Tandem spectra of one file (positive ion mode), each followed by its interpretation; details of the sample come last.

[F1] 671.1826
[332.053,18.6] [C16H12O8+•], [347.075,100.0] [C17H15O8+], [348.079,20.7],
[509.133,7.5], [510.133,5.7]
Result: Likely formula C29H34O18 ([M+H]+, ion C29H35O18+). Class: Flavonoids. Elutes at 139 s.
Possible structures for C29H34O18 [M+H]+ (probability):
COc1cc(-c2oc3cc(O)c(OC)c(O)c3c(=O)c2OC2OC(COC3OC(CO)C(O)C(O)C3O)C(O)C(O)C2O)ccc1O, p=8%
Limocitrin 3-O-sophoroside, COc1cc(-c2oc3c(OC)c(O)cc(O)c3c(=O)c2OC2OC(CO)C(O)C(O)C2OC2OC(CO)C(O)C(O)C2O)ccc1O, p=3%
COc1cc(-c2oc3c(OC)c(O)cc(O)c3c(=O)c2OC2OC(COC3OC(CO)C(O)C(O)C3O)C(O)C(O)C2O)ccc1O (in silico), p=3%
other, p=86%

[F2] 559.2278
[145.026,5.1], [148.077,19.3] [C9H10NO+], [160.074,27.7],
[175.038,24.2], [177.056,31.0] [C10H9O3+], [191.119,16.8] [C11H15N2O+],
[207.065,81.0] [C11H11O4+], [208.067,8.6], [351.108,5.5] [C17H19O8+],
[559.230,100.0] [C28H35N2O10+ precursor]
Result: Likely formula C28H34N2O10 ([M+H]+, ion C28H35N2O10+). Elutes at 146 s.
Possible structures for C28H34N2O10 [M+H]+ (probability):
CNCCc1c[nH]c2ccc(OC3OC(COC(=O)C=Cc4cc(OC)c(O)c(OC)c4)C(O)C(O)C3O)cc12 (in silico), p=16%
other, p=84%

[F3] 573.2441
[147.045,3.2], [160.076,7.5] [C10H10NO+], [175.038,3.1] [C10H7O3+],
[205.088,2.7] [C15H11N+•], [207.065,15.6] [C11H11O4+], [324.128,2.7] [C12H22NO9+],
[338.137,2.7] [C20H20NO4+], [366.138,3.3] [C14H24NO10+], [367.137,3.1] [C18H23O8+],
[573.245,100.0] [C29H37N2O10+ precursor]
Result: Likely formula C29H36N2O10 ([M+H]+, ion C29H37N2O10+). Elutes at 148 s.

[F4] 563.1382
[145.028,17.3] [C9H5O2+], [177.055,100.0] [C10H9O3+], [178.059,6.4],
[283.060,8.3] [C16H11O5+], [287.052,5.2], [313.071,8.0] [C17H13O6+],
[337.078,5.4] [C12H17O11+], [337.108,14.0] [C20H17O5+], [345.228,5.0],
[397.099,4.9] [C14H21O13+]
Result: Likely formula C26H26O14 ([M+H]+, ion C26H27O14+). This scan alone may not settle the call. Elutes at 148 s.
Possible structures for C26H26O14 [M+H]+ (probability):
COc1cc(C=CC(=O)C(O)(C(=O)O)C(O)(C(=O)O)C(=O)C=Cc2cc(OC)c(O)c(OC)c2)cc(OC)c1O, p=8%
COc1cc(C=CC(=O)OC(C(=O)O)C(OC(=O)C=Cc2cc(OC)c(O)c(OC)c2)C(=O)O)cc(OC)c1O (in silico), p=6%
other, p=86%

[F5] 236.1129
[117.054,4.5], [143.048,4.3], [155.974,5.8],
[159.066,100.0] [C7H11O4+], [160.068,18.0], [193.012,4.6],
[236.114,17.2] [C9H18NO6+ precursor]
Result: Tentatively triacetin, CC(=O)OCC(COC(C)=O)OC(C)=O (C9H14O6, [M+NH4]+). This scan alone may not settle the call. Elutes at 148 s.
Possible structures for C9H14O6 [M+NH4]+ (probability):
triacetin, CC(=O)OCC(COC(C)=O)OC(C)=O, p=51%
other, p=49%

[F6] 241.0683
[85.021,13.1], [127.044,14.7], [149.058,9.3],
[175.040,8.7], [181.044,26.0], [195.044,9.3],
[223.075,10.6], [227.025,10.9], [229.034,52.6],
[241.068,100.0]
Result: Best ion formula, uncertain: C9H14NaO6+. This scan alone may not settle the call. Much of the strong signal is not assigned to this ion. Elutes at 150 s.

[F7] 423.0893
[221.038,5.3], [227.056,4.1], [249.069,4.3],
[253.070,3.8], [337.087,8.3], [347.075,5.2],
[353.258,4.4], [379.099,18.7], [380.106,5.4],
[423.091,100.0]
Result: Best ion formula, uncertain: C17H20NaO11+. This scan alone may not settle the call. Elutes at 150 s.

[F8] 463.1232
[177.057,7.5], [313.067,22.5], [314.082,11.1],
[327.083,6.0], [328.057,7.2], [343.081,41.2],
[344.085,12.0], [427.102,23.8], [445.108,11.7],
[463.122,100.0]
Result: Ion formula C22H23O11+; adduct and structure open. This scan alone may not settle the call. Elutes at 153 s.

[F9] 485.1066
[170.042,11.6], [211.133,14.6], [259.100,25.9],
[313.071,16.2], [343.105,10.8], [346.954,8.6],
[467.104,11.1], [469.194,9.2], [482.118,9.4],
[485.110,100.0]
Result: Not annotated. Elutes at 156 s.

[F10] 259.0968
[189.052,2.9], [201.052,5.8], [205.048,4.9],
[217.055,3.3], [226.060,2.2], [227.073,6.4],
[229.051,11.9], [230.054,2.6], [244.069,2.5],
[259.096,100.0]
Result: Ion formula C15H15O4+; adduct and structure open. This scan alone may not settle the call. Elutes at 156 s.

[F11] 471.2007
[95.049,7.6] [C6H7O+], [161.061,30.1], [213.089,11.5],
[223.133,14.3] [C13H19O3+], [367.187,7.8], [407.188,7.5],
[425.196,62.3] [C25H29O6+], [426.200,11.8], [427.211,12.2] [C25H31O6+],
[471.202,100.0] [C26H31O8+ precursor]
Result: Tentatively Limonin, CC1(C)OC2CC(=O)OCC23C1CC(=O)C1(C)C3CCC2(C)C(c3ccoc3)OC(=O)C3OC321 (C26H30O8, [M+H]+). Elutes at 157 s.
Possible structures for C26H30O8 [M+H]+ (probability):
Limonin, CC1(C)OC2CC(=O)OCC23C1CC(=O)C1(C)C3CCC2(C)C(c3ccoc3)OC(=O)C3OC321, p=58%
CC1(C)OC2CC(=O)OCC23C1CC(=O)C1(C)C3CCC2(C)C(c3ccco3)OC(=O)C3OC321, p=7%
CC1(C)OC2CCC(=O)OC23C1CC(=O)C1(C)C3CCC2(C)C(c3ccoc3)OC(=O)C3OC321, p=4%
other, p=31%

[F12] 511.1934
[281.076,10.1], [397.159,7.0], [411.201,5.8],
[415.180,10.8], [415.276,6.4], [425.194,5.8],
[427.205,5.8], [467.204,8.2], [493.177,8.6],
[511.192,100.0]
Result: Best ion formula, uncertain: C26H32NaO9+. This scan alone may not settle the call. Elutes at 157 s.

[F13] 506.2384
[149.057,13.0], [161.062,41.9], [211.070,13.5],
[281.079,17.5], [367.187,14.5], [375.181,52.4] [C21H27O6+],
[425.195,100.0] [C25H29O6+], [453.192,27.5] [C26H29O7+], [471.201,77.5] [C26H31O8+],
[472.207,15.6] [C26H32O8+•]
Result: Likely formula C26H32O9 ([M+NH4]+, ion C26H36NO9+). Elutes at 157 s.
Possible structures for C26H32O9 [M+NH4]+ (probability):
Ichangin, CC(C)(O)C1CC(=O)C2(C)C(CCC3(C)C(c4ccoc4)OC(=O)C4OC432)C12COC(=O)CC2O, p=14%
other, p=86%

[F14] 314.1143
[146.999,9.1], [149.060,100.0] [C9H9O2+], [177.066,11.2] [C9H9N2O2+],
[220.093,9.8], [226.020,9.1], [250.885,10.5],
[266.104,10.1], [266.910,12.0], [289.060,10.1],
[295.154,12.0]
Result: Best ion formula, uncertain: C16H16N3O4+. Elutes at 158 s.

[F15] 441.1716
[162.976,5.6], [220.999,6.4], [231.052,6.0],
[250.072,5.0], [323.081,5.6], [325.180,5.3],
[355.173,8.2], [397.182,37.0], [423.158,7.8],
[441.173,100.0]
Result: Best ion formula, uncertain: C19H30NaO10+. This scan alone may not settle the call. Elutes at 158 s.

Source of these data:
Sample origin: Citrus sinensis
Instrument: maXis 4G
Preparation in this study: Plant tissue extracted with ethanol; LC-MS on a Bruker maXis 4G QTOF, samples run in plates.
Material: Leaf
Genotype: rootstock: Swingle
Hlb disease rating: 4
Strain: Valencia
Health: Sick
Project: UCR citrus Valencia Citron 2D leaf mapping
